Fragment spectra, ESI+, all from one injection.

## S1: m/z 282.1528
80.049:0.31,84.080:0.26,86.096:0.33
98.059:0.48,111.044:0.16 = C6H7O2+,117.054:0.16 = C5H9O3+
119.085:0.12 = C9H11+,120.080:0.37,122.095:0.12
124.075:0.12,129.102:0.19,133.101:0.13 = C10H13+
136.075:0.32,137.059:0.30 = C8H9O2+,140.106:0.16
143.070:0.15 = C7H11O3+,161.095:0.24,210.112:0.13 = C11H16NO3+ (H8O4 lost)
211.070:0.20,218.153:0.17,236.092:0.16
246.111:0.15,246.147:0.27,250.106:0.16
264.087:0.20,264.122:0.62,264.158:1.00
264.194:0.15
Assignment: Ion formula probably C11H24NO7+. This spectrum alone may not be enough to confirm it. RT = 166 s

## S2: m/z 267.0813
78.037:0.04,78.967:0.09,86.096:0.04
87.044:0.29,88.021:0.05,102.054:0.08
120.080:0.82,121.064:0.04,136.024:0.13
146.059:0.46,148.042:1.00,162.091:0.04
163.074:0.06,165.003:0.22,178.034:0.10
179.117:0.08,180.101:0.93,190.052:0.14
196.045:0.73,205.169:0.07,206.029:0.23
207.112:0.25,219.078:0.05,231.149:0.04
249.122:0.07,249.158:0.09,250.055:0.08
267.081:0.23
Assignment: Small ions: 102.054 C4H8NO2+. Formula: undetermined. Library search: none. RT = 167 s

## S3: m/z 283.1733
79.054:0.03,81.070:0.15 = C6H9+,84.080:0.02
85.064:0.20 = C5H9O+,86.096:0.05,87.044:0.02
89.059:1.00 = C4H9O2+ (*CCOCCO),97.064:0.03,107.070:0.02
109.064:0.21 = C7H9O+,120.080:0.03,127.074:0.45 = C7H11O2+
129.101:0.02,133.085:0.48 = C6H13O3+ (*CCOCCOCCO),150.090:0.06
163.111:0.03,167.117:0.02,177.111:0.10 = C8H17O4+ (*CCOCCOCCOCCO)
195.112:0.03,238.106:0.02,265.071:0.02
265.117:0.03,265.153:0.02,283.170:0.21 = C12H27O7+ precursor
Assignment: [M+H]+ of C12H26O7, probably Hexaethylene glycol, OCCOCCOCCOCCOCCOCCO. RT = 168 s.
Chance of each structure for C12H26O7 [M+H]+: Hexaethylene glycol, OCCOCCOCCOCCOCCOCCO: 0.79; not listed: 0.21

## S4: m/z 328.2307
84.080:0.05,86.096:0.14,87.043:0.04 = C4H7O2+
89.059:0.75 = C4H9O2+,100.112:0.07,109.064:0.03
116.070:0.12,120.080:0.05,129.101:0.06
133.085:0.63 = C6H13O3+,177.111:0.22 = C8H17O4+,180.087:0.08
181.089:0.04,182.049:0.03,185.164:0.04
186.148:0.07,195.122:0.04 = C8H19O5+,227.174:0.06
229.153:0.32,239.148:0.05 = C10H23O6+ (C4H11NO lost),283.173:1.00 = C12H27O7+ (C2H7N lost)
292.080:0.04,292.117:0.06,293.100:0.04
296.232:0.07,310.090:0.12,310.128:0.07
310.200:0.04
Assignment: Tentatively CCOCCOCCOCCOCCOCCOCCO (C14H30O7, [M+NH4]+). RT = 169 s.
Chance of each structure for C14H30O7 [M+NH4]+: CCOCCOCCOCCOCCOCCOCCO: 0.57; not listed: 0.43

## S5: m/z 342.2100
75.044:0.05 = C3H7O2+,84.080:0.06,86.096:1.00
87.044:0.22 = C4H7O2+,89.059:0.28 = C4H9O2+,101.059:0.07 = C5H9O2+
103.038:0.31 = C4H7O3+,110.071:0.04,116.070:0.70
117.054:0.24 = C5H9O3+,120.080:0.04,131.069:0.16 = C6H11O3+
133.085:0.13 = C6H13O3+,147.064:0.05 = C6H11O4+,175.095:0.07 = C8H15O4+
177.111:0.08 = C8H17O4+,191.091:0.12,199.179:0.51
227.174:0.20,269.158:0.06 = C11H25O7+ (C3H7NO lost),278.101:0.05
296.113:0.04,297.152:0.41 = C12H25O8+ (C2H7N lost),324.105:0.14
324.141:0.05,324.180:0.05,325.131:0.06
325.183:0.06
Assignment: Ion formula probably C14H32NO8+. RT = 169 s

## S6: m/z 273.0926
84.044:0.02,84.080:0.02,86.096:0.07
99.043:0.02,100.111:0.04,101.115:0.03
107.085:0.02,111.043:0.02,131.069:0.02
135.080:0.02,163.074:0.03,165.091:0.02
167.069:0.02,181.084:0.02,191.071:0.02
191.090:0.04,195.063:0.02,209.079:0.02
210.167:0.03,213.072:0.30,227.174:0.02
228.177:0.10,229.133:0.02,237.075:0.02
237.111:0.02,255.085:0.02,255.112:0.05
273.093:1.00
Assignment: Losses from the precursor: C2H4O2 to 213.072. Small ions: 135.080 C9H11O+, 131.069 C6H11O3+, 111.043 C6H7O2+, 107.085 C8H11+, 99.043 C5H7O2+. Formula: undetermined. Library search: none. RT = 170 s

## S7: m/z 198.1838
81.070:0.04 = C6H9+,83.085:0.04 = C6H11+,86.973:0.01
98.096:0.18 = C6H12N+,100.111:0.01,109.064:0.01
115.963:0.02,116.106:0.11 = C6H14NO+ (C6H10 lost),123.965:0.01
124.075:0.01,126.955:0.05,133.949:0.02
133.974:0.01,138.090:0.02,139.075:0.01
144.965:0.04,151.960:0.02,152.069:0.01
156.100:0.01,156.965:0.02,166.048:0.01
166.085:0.03,167.981:0.01,174.975:0.01
180.064:0.01,180.101:0.01,180.173:0.06 = C12H22N+ (H2O lost)
198.184:1.00 = C12H24NO+ precursor
Assignment: C12H24NO+; most likely C12H23NO as [M+H]+. No structure assigned. RT = 170 s.
Chance of each structure for C12H23NO [M+H]+: 2-(cyclohexylamino)cyclohexan-1-ol, OC1CCCCC1NC1CCCCC1: 0.18; not listed: 0.82

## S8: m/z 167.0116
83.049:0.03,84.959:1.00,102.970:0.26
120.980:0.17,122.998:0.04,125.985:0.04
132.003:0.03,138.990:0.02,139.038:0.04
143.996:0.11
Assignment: Likely inorganic or metal-containing ion. RT = 171 s

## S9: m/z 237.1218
86.096:0.06 = C5H12N+,91.054:0.03,96.044:0.02
99.044:0.04,105.070:0.03,118.031:0.06
120.080:1.00 = C8H10N+,121.064:0.04 = C8H9O+,129.102:0.03
131.085:0.03,135.080:0.04,143.117:0.02
145.065:0.03,149.095:0.02,159.080:0.02
163.075:0.07 = C10H11O2+ (C2H6N2O lost),173.081:0.02,177.101:0.33 = C10H13N2O+ (C2H4O2 lost)
180.101:0.53 = C10H14NO2+ (C2H3NO lost),191.069:0.03,192.102:0.03
193.133:0.06 = C11H17N2O+ (CO2 lost),205.096:0.08 = C11H13N2O2+ (CH4O lost),219.078:0.03
219.112:0.32 = C12H15N2O2+ (H2O lost),219.149:0.04,222.045:0.03
237.123:0.48 = C12H17N2O3+ precursor
Assignment: [M+H]+ of C12H16N2O3; probably methyl (2S)-2-[(2-aminoacetyl)amino]-3-phenylpropanoate, COC(=O)C(Cc1ccccc1)NC(=O)CN or a near isomer. Likely class: Carboxylic acids and derivatives. RT = 174 s.
Chance of each structure for C12H16N2O3 [M+H]+: methyl (2S)-2-[(2-aminoacetyl)amino]-3-phenylpropanoate, COC(=O)C(Cc1ccccc1)NC(=O)CN: 0.72; not listed: 0.28

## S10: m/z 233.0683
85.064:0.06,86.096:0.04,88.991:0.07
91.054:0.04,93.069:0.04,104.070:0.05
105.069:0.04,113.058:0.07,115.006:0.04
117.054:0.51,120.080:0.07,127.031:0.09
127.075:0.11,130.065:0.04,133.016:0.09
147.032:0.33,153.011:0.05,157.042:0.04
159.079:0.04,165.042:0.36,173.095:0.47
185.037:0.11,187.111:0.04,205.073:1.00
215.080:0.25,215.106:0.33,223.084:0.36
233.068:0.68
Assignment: Reads as calcium adduct ion (CaC8H17O5+). RT = 174 s

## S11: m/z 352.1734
83.049:0.03 = C5H7O+,84.080:0.01 = C5H10N+,86.096:0.02 = C5H12N+
111.043:0.15 = C6H7O2+,120.080:0.01 = C8H10N+,125.059:0.01
129.101:0.01,136.061:0.01,136.075:0.01 = C8H10NO+
159.064:0.02 = C7H11O4+,164.106:0.11 = C10H14NO+,192.101:0.11 = C11H14NO2+
193.097:0.01,210.111:0.02 = C11H16NO3+,220.118:0.02
242.074:0.01,261.086:0.01,316.151:0.01
320.149:0.02,334.130:0.01,334.165:0.01
334.200:0.01,352.173:1.00 = C18H26NO6+ precursor
Assignment: Ion formula probably C18H26NO6+. RT = 175 s

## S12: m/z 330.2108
84.080:0.03,86.096:0.15 = C5H12N+,87.044:1.00 = C4H7O2+
89.059:0.05 = C4H9O2+,129.101:0.02,131.069:0.07 = C6H11O3+
157.085:0.03,175.095:0.29 = C8H15O4+,185.164:0.06
213.159:0.03,263.147:0.08 = C12H23O6+ (CH9NO2 lost)
Assignment: Ion formula probably C13H32NO8+. Another ion of the same compound would help confirm this. RT = 175 s

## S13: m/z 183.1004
81.069:0.10 = C6H9+,85.064:0.14 = C5H9O+ (C5H6O2 lost),86.068:0.10
90.947:0.10,93.069:0.23 = C7H9+ (C3H6O3 lost),95.049:0.07 = C6H7O+ (C4H8O2 lost)
95.085:0.23 = C7H11+ (C3H4O3 lost),97.064:0.23 = C6H9O+ (C4H6O2 lost),99.043:0.31 = C5H7O2+ (C5H8O lost)
109.064:0.11 = C7H9O+ (C3H6O2 lost),109.100:0.13 = C8H13+ (C2H2O3 lost),113.963:1.00
119.085:0.14 = C9H11+ (CH2O2 + H2O lost),123.080:0.40 = C8H11O+ (C2H4O2 lost),125.059:0.53 = C7H9O2+ (C3H6O lost)
127.074:0.07 = C7H11O2+ (C3H4O lost),131.973:0.61,137.059:0.06 = C8H9O2+ (C2H6O lost)
137.095:0.44 = C9H13O+ (CH2O2 lost),141.090:0.05 = C8H13O2+ (C2H2O lost),141.958:0.20
147.079:0.13 = C10H11O+ (2 H2O lost),154.989:0.09,155.106:0.14 = C9H15O2+ (CO lost)
159.968:0.30,165.053:0.09,165.090:0.61 = C10H13O2+ (H2O lost)
183.100:0.31 = C10H15O3+ precursor
Assignment: C10H15O3+; most likely C10H14O3 as [M+H]+. No structure assigned. RT = 176 s

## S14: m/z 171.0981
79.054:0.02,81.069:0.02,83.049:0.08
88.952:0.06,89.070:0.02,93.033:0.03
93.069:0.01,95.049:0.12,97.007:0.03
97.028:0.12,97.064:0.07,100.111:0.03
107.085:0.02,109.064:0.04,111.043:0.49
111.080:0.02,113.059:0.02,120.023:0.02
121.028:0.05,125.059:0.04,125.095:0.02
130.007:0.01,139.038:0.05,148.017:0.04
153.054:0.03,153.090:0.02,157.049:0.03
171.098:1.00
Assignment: Small ions: 125.059 C7H9O2+, 111.043 C6H7O2+, 97.064 C6H9O+, 97.028 C5H5O2+, 95.049 C6H7O+. Formula: undetermined. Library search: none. RT = 176 s

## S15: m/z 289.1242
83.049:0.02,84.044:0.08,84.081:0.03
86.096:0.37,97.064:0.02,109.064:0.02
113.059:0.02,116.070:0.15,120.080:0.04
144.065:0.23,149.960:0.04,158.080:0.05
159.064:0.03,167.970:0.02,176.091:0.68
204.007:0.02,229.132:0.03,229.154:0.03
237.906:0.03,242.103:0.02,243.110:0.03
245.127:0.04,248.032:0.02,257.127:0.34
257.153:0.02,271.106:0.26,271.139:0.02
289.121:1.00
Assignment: Small ions: 158.080 C7H12NO3+, 86.096 C5H12N+, 84.044 C4H6NO+. Often a marker: 86.096 (leucine or isoleucine immonium); isomers are possible. Formula: undetermined. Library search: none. RT = 176 s

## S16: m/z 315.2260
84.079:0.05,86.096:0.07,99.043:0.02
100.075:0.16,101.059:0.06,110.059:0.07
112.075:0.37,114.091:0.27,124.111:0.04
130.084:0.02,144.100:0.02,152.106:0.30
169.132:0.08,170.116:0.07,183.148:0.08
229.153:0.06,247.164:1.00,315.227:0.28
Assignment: Losses from the precursor: C5H8 to 247.164. Small ions: 170.116 C9H16NO2+, 169.132 C9H17N2O+, 152.106 C9H14NO+, 114.091 C6H12NO+, 112.075 C6H10NO+, 110.059 C6H8NO+, 101.059 C5H9O2+, 100.075 C5H10NO+, 86.096 C5H12N+. Tentative formulas, best first: C16H31N2O4+ (82% of fragment height). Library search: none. RT = 180 s

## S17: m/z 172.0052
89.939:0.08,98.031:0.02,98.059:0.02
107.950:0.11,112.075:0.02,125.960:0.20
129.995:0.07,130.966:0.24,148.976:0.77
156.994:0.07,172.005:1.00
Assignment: Likely inorganic or metal-containing ion. This scan alone may not settle the call. RT = 182 s

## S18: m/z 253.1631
79.054:0.02,84.081:0.02,86.096:0.04
89.059:0.81 = C4H9O2+,93.069:0.02,103.075:1.00 = C5H11O2+
105.069:0.03,109.064:0.02,119.085:0.03
133.085:0.36 = C6H13O3+,137.059:0.02,147.080:0.03
147.101:0.17 = C7H15O3+,151.075:0.02,161.095:0.03
175.074:0.03,177.111:0.04 = C8H17O4+ (C3H8O2 lost),179.069:0.02
189.089:0.04,193.085:0.03,207.101:0.04
208.096:0.03,217.085:0.03,235.096:0.03
235.108:0.03,235.143:0.03,236.090:0.02
253.160:0.10 = C11H25O6+ precursor
Assignment: [M+H]+ of C11H24O6; a weak lead is 2,5,8,11,14-Pentaoxahexadecan-16-ol, COCCOCCOCCOCCOCCO or something close to it. RT = 182 s.
Chance of each structure for C11H24O6 [M+H]+: 2,5,8,11,14-Pentaoxahexadecan-16-ol, COCCOCCOCCOCCOCCO: 0.21; not listed: 0.79

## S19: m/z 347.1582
106.028:0.03,214.109:0.02,241.096:0.16 = C14H13N2O2+
242.103:0.05,255.111:0.04 = C15H15N2O2+ (C3H8O3 lost),257.138:0.03
283.106:0.05 = C16H15N2O3+ (C2H8O2 lost),287.137:0.04,315.132:1.00 = C17H19N2O4+ (CH4O lost)
347.160:0.36 = C18H23N2O5+ precursor
Assignment: [M+H]+ of C18H22N2O5; a weak lead is COc1cc(-c2nc3c(n2O)C(=O)CC(C)(C)C3)cc(OC)c1OC or something close to it. RT = 183 s

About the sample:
Source given for the study: environmental samples
Instrument: Q Exactive
Preparation in this study: Seawater DOM extracted by PPL solid-phase extraction; aerosol samples collected on filters; LC-MS/MS on Q Exactive; 10 uL injection for DOM.
This injection: bloom: 3; material: seawater dissolved organic matter; extract: PPL solid-phase extraction; setting: BEAST 2018 mesocosm experiment
Project: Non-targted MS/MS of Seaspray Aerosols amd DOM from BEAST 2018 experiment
